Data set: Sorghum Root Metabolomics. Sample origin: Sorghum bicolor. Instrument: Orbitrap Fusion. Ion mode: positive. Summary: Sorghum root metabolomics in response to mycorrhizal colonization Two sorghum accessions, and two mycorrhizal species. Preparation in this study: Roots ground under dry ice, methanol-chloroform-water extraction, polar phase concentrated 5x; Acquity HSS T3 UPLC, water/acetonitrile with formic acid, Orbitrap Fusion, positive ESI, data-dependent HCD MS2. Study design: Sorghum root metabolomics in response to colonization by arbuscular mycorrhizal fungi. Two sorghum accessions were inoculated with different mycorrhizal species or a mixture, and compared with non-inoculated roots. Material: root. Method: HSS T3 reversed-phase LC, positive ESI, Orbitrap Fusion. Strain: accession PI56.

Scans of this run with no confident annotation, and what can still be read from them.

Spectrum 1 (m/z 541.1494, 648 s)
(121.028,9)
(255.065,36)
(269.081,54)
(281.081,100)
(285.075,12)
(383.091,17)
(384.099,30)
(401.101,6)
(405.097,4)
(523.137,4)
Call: Best ion formula, uncertain: C31H25O9+. This scan alone may not settle the call. Estimated probability 0.74.
Peak formulas, by exact mass: 523.137 C31H23O8+ (loss of H2O); 405.097 C23H17O7+; 401.101 C24H17O6+; 384.099 C24H16O5+•; 383.091 C24H15O5+; 285.075 C16H13O5+; 281.081 C17H13O4+; 269.081 C16H13O4+; 255.065 C15H11O4+; 121.028 C7H5O2+

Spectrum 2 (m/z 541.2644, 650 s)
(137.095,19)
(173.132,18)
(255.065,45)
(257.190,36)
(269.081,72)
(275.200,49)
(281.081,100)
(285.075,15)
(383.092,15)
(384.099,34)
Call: Best ion formula, uncertain: C27H41O11+. Estimated probability 0.81.
Peak formulas, by exact mass: 285.075 C16H13O5+; 281.081 C17H13O4+; 275.200 C18H27O2+; 269.081 C16H13O4+; 257.190 C18H25O+; 255.065 C15H11O4+; 173.132 C13H17+; 137.095 C9H13O+

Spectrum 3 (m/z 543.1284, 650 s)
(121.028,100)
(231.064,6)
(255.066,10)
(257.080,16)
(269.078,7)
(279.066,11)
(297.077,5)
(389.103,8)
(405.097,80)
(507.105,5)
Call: Best ion formula, uncertain: C30H23O10+. Estimated probability 0.83.
Peak formulas, by exact mass: 507.105 C30H19O8+ (loss of 2 H2O); 257.080 C15H13O4+; 231.064 C13H11O4+; 121.028 C7H5O2+

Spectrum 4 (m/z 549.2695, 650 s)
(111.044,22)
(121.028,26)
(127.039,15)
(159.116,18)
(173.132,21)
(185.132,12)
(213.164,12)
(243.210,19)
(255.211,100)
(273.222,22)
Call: Best ion formula, uncertain: C29H41O10+. Estimated probability 0.80.
Peak formulas, by exact mass: 255.211 C19H27+; 243.210 C18H27+; 213.164 C16H21+; 185.132 C14H17+; 173.132 C13H17+; 159.116 C12H15+; 127.039 C6H7O3+; 121.028 C7H5O2+; 111.044 C6H7O2+

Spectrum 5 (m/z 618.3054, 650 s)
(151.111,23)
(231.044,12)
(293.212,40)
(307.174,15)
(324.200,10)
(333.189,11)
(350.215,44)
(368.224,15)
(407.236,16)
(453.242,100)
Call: C28H48N3O10S+; most likely C28H47N3O10S as [M+H]+. No structure assigned. Estimated probability 0.74.
Peak formulas, by exact mass: 453.242 C19H37N2O10+; 407.236 C22H35N2O3S+; 368.224 C20H34NO3S+; 350.215 C16H32NO7+; 307.174 C14H27O7+; 151.111 C10H15O+

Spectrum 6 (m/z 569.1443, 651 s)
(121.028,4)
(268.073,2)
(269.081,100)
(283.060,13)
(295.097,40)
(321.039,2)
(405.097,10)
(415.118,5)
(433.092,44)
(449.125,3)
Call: Best ion formula, uncertain: C32H25O10+. Estimated probability 0.62.
Peak formulas, by exact mass: 269.081 C16H13O4+

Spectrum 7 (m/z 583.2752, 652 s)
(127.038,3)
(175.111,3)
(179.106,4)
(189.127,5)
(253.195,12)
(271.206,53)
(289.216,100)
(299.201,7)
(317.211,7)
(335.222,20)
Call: C29H43O12+; most likely C29H42O12 as [M+H]+. No structure assigned. Estimated probability 0.86.
Peak formulas, by exact mass: 299.201 C20H27O2+; 289.216 C19H29O2+; 271.206 C19H27O+; 253.195 C19H25+; 189.127 C13H17O+

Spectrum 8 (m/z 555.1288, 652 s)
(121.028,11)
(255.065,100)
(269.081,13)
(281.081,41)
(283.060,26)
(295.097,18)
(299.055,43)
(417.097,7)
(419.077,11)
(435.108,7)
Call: Best ion formula, uncertain: C31H23O10+. Another ion of the same compound would help confirm this. Estimated probability 0.65.
Peak formulas, by exact mass: 299.055 C16H11O6+; 283.060 C16H11O5+; 281.081 C17H13O4+; 269.081 C16H13O4+; 255.065 C15H11O4+; 121.028 C7H5O2+

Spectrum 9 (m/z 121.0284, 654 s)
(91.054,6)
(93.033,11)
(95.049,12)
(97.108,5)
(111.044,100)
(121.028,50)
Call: Composition C7H5O2+; not identified further.

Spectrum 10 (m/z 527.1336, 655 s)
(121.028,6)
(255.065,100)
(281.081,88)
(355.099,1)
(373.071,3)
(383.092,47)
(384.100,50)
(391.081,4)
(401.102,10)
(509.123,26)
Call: C30H23O9+; most likely C30H22O9 as [M+H]+. No structure assigned.

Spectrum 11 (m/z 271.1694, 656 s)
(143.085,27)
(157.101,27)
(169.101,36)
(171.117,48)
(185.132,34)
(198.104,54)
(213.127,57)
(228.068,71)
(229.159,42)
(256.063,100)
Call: Best ion formula, uncertain: C18H23O2+. Estimated probability 0.50.
Peak formulas, by exact mass: 229.159 C16H21O+ (loss of C2H2O); 213.127 C15H17O+ (loss of C3H6O); 198.104 C14H14O+•; 185.132 C14H17+ (loss of C4H6O2); 171.117 C13H15+; 169.101 C13H13+; 157.101 C12H13+; 143.085 C11H11+

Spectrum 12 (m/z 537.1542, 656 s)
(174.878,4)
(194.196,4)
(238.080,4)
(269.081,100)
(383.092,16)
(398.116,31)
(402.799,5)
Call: Best ion formula, uncertain: C32H25O8+. Another ion of the same compound would help confirm this. Estimated probability 0.82.
Peak formulas, by exact mass: 269.081 C16H13O4+

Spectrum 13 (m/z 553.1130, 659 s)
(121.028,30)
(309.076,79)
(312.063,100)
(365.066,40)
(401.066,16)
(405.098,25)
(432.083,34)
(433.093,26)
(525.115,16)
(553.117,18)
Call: C31H21O10+; most likely C31H20O10 as [M+H]+. No structure assigned.

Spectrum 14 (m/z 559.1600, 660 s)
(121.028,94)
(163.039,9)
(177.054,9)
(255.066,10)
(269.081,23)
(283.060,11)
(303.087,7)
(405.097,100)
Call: Best ion formula, uncertain: C31H27O10+. Another ion of the same compound would help confirm this. Estimated probability 0.56.
Peak formulas, by exact mass: 283.060 C16H11O5+; 269.081 C16H13O4+; 177.054 C10H9O3+; 163.039 C9H7O3+; 121.028 C7H5O2+

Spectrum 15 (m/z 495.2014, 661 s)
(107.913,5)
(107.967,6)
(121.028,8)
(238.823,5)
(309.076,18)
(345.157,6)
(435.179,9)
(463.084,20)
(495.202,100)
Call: Losses from the precursor: C2H4O2 to 435.179. Fragments with one fitting formula: 121.028 C7H5O2+.

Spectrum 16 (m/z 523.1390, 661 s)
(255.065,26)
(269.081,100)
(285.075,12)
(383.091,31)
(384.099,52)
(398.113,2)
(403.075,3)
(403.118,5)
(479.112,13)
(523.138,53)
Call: Best ion formula, uncertain: C31H23O8+. Estimated probability 0.62.
Peak formulas, by exact mass: 523.138 C31H23O8+ (precursor); 479.112 C29H19O7+ (loss of C2H4O); 384.099 C24H16O5+•; 383.091 C24H15O5+; 285.075 C16H13O5+; 269.081 C16H13O4+; 255.065 C15H11O4+

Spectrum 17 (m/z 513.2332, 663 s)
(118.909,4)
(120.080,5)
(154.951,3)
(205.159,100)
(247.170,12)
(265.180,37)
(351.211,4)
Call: Best ion formula, uncertain: C25H37O11+. Estimated probability 0.85.
Peak formulas, by exact mass: 265.180 C16H25O3+; 205.159 C14H21O+

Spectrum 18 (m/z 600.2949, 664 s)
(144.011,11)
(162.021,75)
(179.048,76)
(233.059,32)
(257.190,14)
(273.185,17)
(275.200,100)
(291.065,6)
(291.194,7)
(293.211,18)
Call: C28H46N3O9S+; most likely C28H45N3O9S as [M+H]+. No structure assigned. Likely class: Carboxylic acids and derivatives. Estimated probability 0.77.
Peak formulas, by exact mass: 293.211 C18H29O3+; 291.194 C18H27O3+; 291.065 C18H11O4+; 275.200 C18H27O2+; 273.185 C18H25O2+; 257.190 C18H25O+; 162.021 C5H8NO3S+; 144.011 C5H6NO2S+

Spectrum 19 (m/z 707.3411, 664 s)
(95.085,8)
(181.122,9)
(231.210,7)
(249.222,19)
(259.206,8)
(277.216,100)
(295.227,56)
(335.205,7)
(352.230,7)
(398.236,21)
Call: Fragments with one fitting formula: 95.085 C7H11+.

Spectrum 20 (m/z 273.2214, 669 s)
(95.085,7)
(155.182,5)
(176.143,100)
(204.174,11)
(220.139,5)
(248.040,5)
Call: Best ion formula, uncertain: C19H29O+. Another ion of the same compound would help confirm this. Some main peaks are unassigned, so the spectrum may be mixed.

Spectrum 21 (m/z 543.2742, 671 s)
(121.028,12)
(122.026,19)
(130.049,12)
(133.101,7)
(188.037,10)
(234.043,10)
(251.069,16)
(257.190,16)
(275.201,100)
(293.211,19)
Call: Best ion formula, uncertain: C26H43N2O8S+. Estimated probability 0.51.
Peak formulas, by exact mass: 293.211 C18H29O3+; 275.201 C18H27O2+; 257.190 C18H25O+; 234.043 C8H12NO5S+; 188.037 C7H10NO3S+; 133.101 C10H13+; 130.049 C5H8NO3+; 122.026 C3H8NO2S+; 121.028 C7H5O2+

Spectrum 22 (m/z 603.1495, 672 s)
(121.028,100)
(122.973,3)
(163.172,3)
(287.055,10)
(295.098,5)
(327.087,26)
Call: Best ion formula, uncertain: C32H27O12+. Estimated probability 0.65.
Peak formulas, by exact mass: 287.055 C15H11O6+; 121.028 C7H5O2+
Ranked candidates for C32H26O12 [M+H]+: 41% Kelletinin I, O=C(OCC(OC(=O)c1ccc(O)cc1)C(COC(=O)c1ccc(O)cc1)OC(=O)c1ccc(O)cc1)c1ccc(O)cc1; 59% not listed

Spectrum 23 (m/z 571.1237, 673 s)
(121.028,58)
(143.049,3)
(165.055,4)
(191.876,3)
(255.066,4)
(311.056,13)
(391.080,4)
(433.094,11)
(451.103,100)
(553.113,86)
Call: C31H23O11+; most likely C31H22O11 as [M+H]+. No structure assigned. This scan alone may not settle the call. Estimated probability 0.71.
Peak formulas, by exact mass: 553.113 C31H21O10+ (loss of H2O); 391.080 C22H15O7+; 121.028 C7H5O2+

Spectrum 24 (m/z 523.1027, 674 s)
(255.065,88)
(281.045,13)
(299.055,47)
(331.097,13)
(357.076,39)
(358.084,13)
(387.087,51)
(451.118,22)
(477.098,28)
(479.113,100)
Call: Best ion formula, uncertain: C30H19O9+.

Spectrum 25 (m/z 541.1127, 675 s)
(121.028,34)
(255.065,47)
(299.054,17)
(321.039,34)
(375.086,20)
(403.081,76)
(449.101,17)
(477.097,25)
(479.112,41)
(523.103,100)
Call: Composition C30H21O10+; not identified further. Estimated probability 0.92.
Peak formulas, by exact mass: 479.112 C29H19O7+ (loss of CH2O3); 477.097 C29H17O7+ (loss of CH2O2 + H2O); 449.101 C28H17O6+ (loss of C2H4O4); 375.086 C22H15O6+; 299.054 C16H11O6+; 255.065 C15H11O4+; 121.028 C7H5O2+

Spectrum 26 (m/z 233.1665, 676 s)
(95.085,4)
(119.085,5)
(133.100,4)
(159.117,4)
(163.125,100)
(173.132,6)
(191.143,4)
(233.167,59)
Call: Best ion formula, uncertain: C12H26O2P+. This scan alone may not settle the call. Estimated probability 0.88.

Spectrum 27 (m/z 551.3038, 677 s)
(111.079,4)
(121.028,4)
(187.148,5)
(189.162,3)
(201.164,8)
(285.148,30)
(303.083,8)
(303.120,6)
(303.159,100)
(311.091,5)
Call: Ranked ion formulas (unconfirmed): C24H48NaO12+ (score 0.25, explains 68%).

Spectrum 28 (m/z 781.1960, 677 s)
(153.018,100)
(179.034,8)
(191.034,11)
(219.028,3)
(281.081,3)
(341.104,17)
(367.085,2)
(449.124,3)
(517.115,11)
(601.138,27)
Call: Best ion formula, uncertain: C38H37O18+. Estimated probability 0.69.
Peak formulas, by exact mass: 601.138 C25H29O17+; 191.034 C10H7O4+; 179.034 C9H7O4+; 153.018 C7H5O4+

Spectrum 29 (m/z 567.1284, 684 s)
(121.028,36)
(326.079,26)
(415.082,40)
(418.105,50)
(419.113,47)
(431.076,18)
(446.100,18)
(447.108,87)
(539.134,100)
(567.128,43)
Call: C32H23O10+; most likely C32H22O10 as [M+H]+. No structure assigned.

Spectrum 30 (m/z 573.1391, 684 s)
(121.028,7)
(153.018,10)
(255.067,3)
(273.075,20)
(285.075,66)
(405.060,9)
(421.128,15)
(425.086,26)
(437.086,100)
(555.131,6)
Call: C31H25O11+; most likely C31H24O11 as [M+H]+. No structure assigned. Estimated probability 0.81.
Peak formulas, by exact mass: 437.086 C23H17O9+; 425.086 C22H17O9+; 405.060 C22H13O8+; 285.075 C16H13O5+; 273.075 C15H13O5+; 153.018 C7H5O4+; 121.028 C7H5O2+
Ranked candidates for C31H24O11 [M+H]+: 7% COC12C(=O)c3c(O)cc(O)cc3OC1(c1ccc(O)cc1)Oc1cc(O)c3c(c12)OC(c1ccc(O)cc1)C(O)C3; 5% COC1(c2ccc(O)cc2)Oc2cc(O)c3c(c2C12Oc1cc(O)cc(O)c1C2=O)OC(c1ccc(O)cc1)C(O)C3 (in silico); 88% not listed
